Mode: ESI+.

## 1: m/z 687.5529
high (> 20 %): 687.5508 [C41H76NaO6+ precursor] | mid (5–20 %): 392.2864 / 391.2846 [C24H39O4+] / 279.1592 [C16H23O4+] / 149.0227 [C8H5O3+] | low (≤ 5 %): 599.4911 / 577.5084 / 431.3129 [C25H44NaO4+] / 409.3279 / 280.1632 / 262.1540 / 261.1535 / 206.0918 / 205.0855 [C12H13O3+] / 168.0383 / 167.0309 [C6H8NaO4+] / 150.0272
Identity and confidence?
Ion formula probably C41H76NaO6+. Elutes at 534 s.

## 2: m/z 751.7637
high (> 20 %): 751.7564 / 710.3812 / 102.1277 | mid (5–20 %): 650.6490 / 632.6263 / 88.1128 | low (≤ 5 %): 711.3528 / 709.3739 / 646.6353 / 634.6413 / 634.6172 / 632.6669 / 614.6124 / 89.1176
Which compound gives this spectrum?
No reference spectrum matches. Formula: undetermined. Low-mass fragments fit 102.1277 C6H16N+, 88.1128 C5H14N+. Elutes at 539 s.

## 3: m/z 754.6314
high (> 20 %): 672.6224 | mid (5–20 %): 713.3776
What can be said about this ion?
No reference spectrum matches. Tentative formulas, best first: C48H84NO5+ (score 0.18, explains 60%). Elutes at 539 s.

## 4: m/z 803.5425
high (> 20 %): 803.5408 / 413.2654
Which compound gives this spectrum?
Ion formula probably C48H76NaO8+. Likely class: Steroids and steroid derivatives. (p = 0.64). Elutes at 549 s.

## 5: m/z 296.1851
high (> 20 %): 149.0229 [C8H5O3+] | mid (5–20 %): 279.1582 [C16H23O4+ (loss of NH3)] / 205.0855
What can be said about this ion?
Likely Dibutyl phthalate, CCCCOC(=O)c1ccccc1C(=O)OCCCC or a close isomer (C16H22O4, [M+NH4]+). Likely class: Benzene and substituted derivatives. (p = 0.90). Elutes at 558 s.
Structure candidates for C16H22O4 [M+NH4]+, most likely first: 45% Dibutyl phthalate, CCCCOC(=O)c1ccccc1C(=O)OCCCC; 3% Diisobutyl phthalate, CC(C)COC(=O)c1ccccc1C(=O)OCC(C)C; 52% not listed

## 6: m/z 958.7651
high (> 20 %): 680.6177 / 301.1398 [C16H22NaO4+] | mid (5–20 %): 88.1122 [C5H14N+]
What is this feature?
Ion formula probably C56H105NNaO9+. This ion alone may not settle the call. (p = 0.87). Elutes at 560 s.

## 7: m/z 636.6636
high (> 20 %): 636.6641 [C42H86NO2+ precursor] / 618.6539 [C42H84NO+ (loss of H2O)] | mid (5–20 %): 368.3871 [C24H50NO+] / 268.2994 [C18H38N+] | low (≤ 5 %): 286.3104 [C18H40NO+]
What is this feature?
[M+H]+ of C42H85NO2; a weak lead is N-[(2S,3R)-3-hydroxyoctadecan-2-yl]tetracosanamide, CCCCCCCCCCCCCCCCCCCCCCCC(=O)NC(C)C(O)CCCCCCCCCCCCCCC or something close to it. (p = 0.53). Elutes at 561 s.
Structure candidates for C42H85NO2 [M+H]+, most likely first: 53% N-[(2S,3R)-3-hydroxyoctadecan-2-yl]tetracosanamide, CCCCCCCCCCCCCCCCCCCCCCCC(=O)NC(C)C(O)CCCCCCCCCCCCCCC; 5% N-(1-hydroxyoctadecan-2-yl)tetracosanamide, CCCCCCCCCCCCCCCCCCCCCCCC(=O)NC(CO)CCCCCCCCCCCCCCCC; 42% not listed

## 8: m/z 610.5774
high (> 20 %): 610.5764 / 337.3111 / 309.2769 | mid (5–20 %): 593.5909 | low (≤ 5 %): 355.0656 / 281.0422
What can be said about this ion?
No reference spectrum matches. Tentative formulas, best first: C38H76NO4+ (score 0.58, explains 48%). Assuming C38H76NO4+: fragments: 337.3111 C22H41O2+, 309.2769 C20H37O2+. Elutes at 568 s.

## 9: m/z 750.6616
high (> 20 %): 750.6601 [C46H88NO6+ precursor] / 549.4843 [C35H65O4+] / 88.1125 | mid (5–20 %): 563.5056 [C36H67O4+] / 479.4090 [C30H55O4+] / 477.3923 [C30H53O4+] / 453.3910 [C28H53O4+] | low (≤ 5 %): 591.5306 [C38H71O4+] / 577.5276 / 575.4969 / 535.4555 [C33H61NO4+•] / 533.4564 [C34H61O4+] / 522.5223 [C34H68NO2+] / 521.4621 / 507.4391 [C32H59O4+] / 493.4266 [C31H57O4+] / 463.3723 / 451.3776 [C28H51O4+]
Identity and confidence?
Ion formula C46H88NO6+; adduct and structure open. Likely class: Glycerolipids. This scan alone may not settle the call. (p = 0.91). Elutes at 569 s.

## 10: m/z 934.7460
high (> 20 %): 934.7518 [C59H100NO7+ precursor] / 623.4984 [C41H67O4+] | mid (5–20 %): 917.7189 [C59H97O7+ (loss of NH3)] / 625.5165 [C41H69O4+] | low (≤ 5 %): 899.7252 / 649.5199 [C43H69O4+] / 647.5024 [C43H67O4+] / 615.4954 [C39H67O5+] / 613.4832 [C39H65O5+] / 339.2891 [C21H39O3+] / 337.2740 [C21H37O3+] / 88.1123
What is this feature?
C59H100NO7+; most likely C59H96O7 as [M+NH4]+. No structure assigned. Likely class: Glycerolipids. (p = 0.89). Elutes at 575 s.

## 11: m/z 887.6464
high (> 20 %): 870.7236 / 602.5194 [C41H71K+•] / 601.5148 [C39H69O4+] / 600.5036 [C41H69K+•] / 576.5058 [C39H69K+•] / 575.5007 [C37H67O4+] | mid (5–20 %): 599.4995 [C39H67O4+] / 588.4688 / 574.4883 [C39H67K+•] / 573.4858 [C37H65O4+] / 88.1127
What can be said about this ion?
Ion formula probably C55H92KO6+. Elutes at 582 s.

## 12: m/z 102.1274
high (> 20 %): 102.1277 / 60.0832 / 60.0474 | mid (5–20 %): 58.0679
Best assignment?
Ion formula probably C6H16N+. Some main peaks are unassigned, so the spectrum may be mixed. Elutes at 583 s.

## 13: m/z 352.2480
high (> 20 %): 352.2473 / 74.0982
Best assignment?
Ion formula C20H34NO4+; adduct and structure open. This scan alone may not settle the call. Elutes at 584 s.

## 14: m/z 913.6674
high (> 20 %): 896.7375 / 602.5189 [C41H71K+•] / 601.5161 [C39H69O4+] | mid (5–20 %): 614.4824 | low (≤ 5 %): 604.5321 / 600.5025
Identity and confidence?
Ion formula probably C57H94KO6+. Elutes at 587 s.

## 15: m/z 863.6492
high (> 20 %): 863.6527 [C53H92KO6+ precursor] | mid (5–20 %): 604.5363 [C41H73K+•] / 576.5045 [C39H69K+•] | low (≤ 5 %): 860.9073 / 846.7308 / 846.6986 / 603.5307 [C39H71O4+] / 578.5092 / 575.4995 [C37H67O4+] / 564.4850 / 548.4720 / 88.1128
Best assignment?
Ion formula probably C53H92KO6+. This ion alone may not settle the call. (p = 0.50). Elutes at 589 s.

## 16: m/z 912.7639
high (> 20 %): 912.7651 [C57H102NO7+ precursor] / 895.7354 [C57H99O7+ (loss of NH3)] / 603.5327 [C39H71O4+] / 601.5173 [C39H69O4+] | mid (5–20 %): 625.5137 [C41H69O4+] / 613.4761 | low (≤ 5 %): 877.7283 [C57H97O6+ (loss of H2O + NH3)] / 599.5034 [C39H67O4+] / 577.5184 [C37H69O4+] / 575.4999 [C37H67O4+]
Annotation?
Ion formula probably C57H102NO7+. Elutes at 591 s.

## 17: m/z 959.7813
high (> 20 %): 959.7769 [C61H103N2O6+ precursor] | mid (5–20 %): 901.7169 [C58H95NO6+•] / 899.7050 [C59H95O6+ (loss of C2H8N2)] / 874.6924 [C56H92NO6+ (loss of C5H11N)] | low (≤ 5 %): 956.6791 / 915.6956 / 900.6671 / 59.0630
What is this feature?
Ion formula probably C61H103N2O6+. This ion alone may not settle the call. (p = 0.83). Elutes at 592 s.

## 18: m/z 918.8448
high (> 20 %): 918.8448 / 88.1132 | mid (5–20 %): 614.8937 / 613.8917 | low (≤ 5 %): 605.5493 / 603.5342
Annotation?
Ion formula probably C58H112NO6+. Elutes at 623 s.

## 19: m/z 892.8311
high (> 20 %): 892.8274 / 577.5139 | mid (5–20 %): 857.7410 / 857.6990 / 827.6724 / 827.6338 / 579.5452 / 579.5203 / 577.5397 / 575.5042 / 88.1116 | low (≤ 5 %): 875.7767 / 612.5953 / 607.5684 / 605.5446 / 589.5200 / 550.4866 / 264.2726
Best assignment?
Ion formula C56H110NO6+; adduct and structure open. Elutes at 625 s.

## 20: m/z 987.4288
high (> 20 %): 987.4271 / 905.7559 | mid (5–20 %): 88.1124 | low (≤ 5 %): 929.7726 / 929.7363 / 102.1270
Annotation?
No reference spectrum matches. Formula: undetermined. Low-mass fragments fit 102.1270 C6H16N+, 88.1124 C5H14N+. Elutes at 631 s.

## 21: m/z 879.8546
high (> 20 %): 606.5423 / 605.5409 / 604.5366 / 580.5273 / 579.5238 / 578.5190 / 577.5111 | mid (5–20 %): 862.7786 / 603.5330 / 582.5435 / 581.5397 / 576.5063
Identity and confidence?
Ion formula probably C56H112NO5+. The selected precursor is its M+1 isotope peak. Elutes at 639 s.

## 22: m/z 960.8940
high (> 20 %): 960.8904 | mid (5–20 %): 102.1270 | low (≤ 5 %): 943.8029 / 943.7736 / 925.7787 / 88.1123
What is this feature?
Ion formula probably C61H118NO6+. Likely class: Glycerolipids. (p = 0.83). Elutes at 640 s.

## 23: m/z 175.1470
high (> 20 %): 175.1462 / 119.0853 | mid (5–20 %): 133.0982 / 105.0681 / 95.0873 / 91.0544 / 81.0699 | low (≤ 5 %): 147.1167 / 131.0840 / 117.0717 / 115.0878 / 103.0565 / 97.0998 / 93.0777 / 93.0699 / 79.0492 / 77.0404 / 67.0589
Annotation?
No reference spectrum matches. Formula: undetermined. Neutral losses: C2H4 to 147.1167, C4H8 to 119.0853, C6H6 to 97.0998. Low-mass fragments fit 147.1167 C11H15+, 119.0853 C9H11+, 93.0699 C7H9+, 91.0544 C7H7+, 81.0699 C6H9+. Elutes at 644 s.

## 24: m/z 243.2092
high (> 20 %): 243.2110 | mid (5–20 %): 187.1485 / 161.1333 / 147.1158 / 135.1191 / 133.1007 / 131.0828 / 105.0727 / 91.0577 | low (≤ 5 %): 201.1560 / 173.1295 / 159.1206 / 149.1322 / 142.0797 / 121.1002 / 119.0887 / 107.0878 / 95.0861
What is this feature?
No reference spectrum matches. Tentative formulas, best first: C18H27+ (score 0.41, explains 47%). Low-mass fragments fit 149.1322 C11H17+, 147.1158 C11H15+, 133.1007 C10H13+, 95.0861 C7H11+. Elutes at 644 s.

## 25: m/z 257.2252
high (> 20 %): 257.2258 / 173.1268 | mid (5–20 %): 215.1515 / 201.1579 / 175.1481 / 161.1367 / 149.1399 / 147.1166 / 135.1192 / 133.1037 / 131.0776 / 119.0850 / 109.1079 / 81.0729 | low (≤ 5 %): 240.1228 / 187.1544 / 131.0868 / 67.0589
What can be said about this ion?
Ion formula C19H29+; adduct and structure open. This scan alone may not settle the call. Elutes at 644 s.

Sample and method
Source: Homo sapiens
Treatment: subcutaneous leptin
Clinical group: fatty liver disease (NAFLD)
Material: serum
Time: 12 months
Method: positive mode QTOF
Title: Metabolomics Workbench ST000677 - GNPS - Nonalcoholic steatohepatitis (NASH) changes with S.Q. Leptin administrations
